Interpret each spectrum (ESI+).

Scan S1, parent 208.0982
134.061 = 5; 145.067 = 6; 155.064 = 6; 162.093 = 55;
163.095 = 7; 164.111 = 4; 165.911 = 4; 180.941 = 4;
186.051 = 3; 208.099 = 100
Ion C11H14NO3+, likely [M+H]+ of C11H13NO3; structure open. Estimated probability 0.76. Elutes at 35 s.
Annotated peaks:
- 208.099: precursor
- 162.093: C10H12NO+ (loss of CH2O2)
- 134.061: C8H8NO+ (loss of C3H6O2)

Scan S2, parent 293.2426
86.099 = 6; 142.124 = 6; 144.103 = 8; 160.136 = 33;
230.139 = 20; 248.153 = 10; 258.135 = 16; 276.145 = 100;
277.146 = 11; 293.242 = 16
Unknown. Elutes at 36 s.

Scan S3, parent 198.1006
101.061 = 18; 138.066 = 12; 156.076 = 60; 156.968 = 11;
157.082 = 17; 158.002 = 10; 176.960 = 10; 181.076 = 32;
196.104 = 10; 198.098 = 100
Mass differences fit NH3 to 181.076. Elutes at 42 s.

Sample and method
Organism: Homo sapiens
MS platform: maXis impact HD
Sample: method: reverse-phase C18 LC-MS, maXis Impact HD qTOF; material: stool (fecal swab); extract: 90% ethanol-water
Dataset: American Gut Phase 1 - Metabolomics
Repository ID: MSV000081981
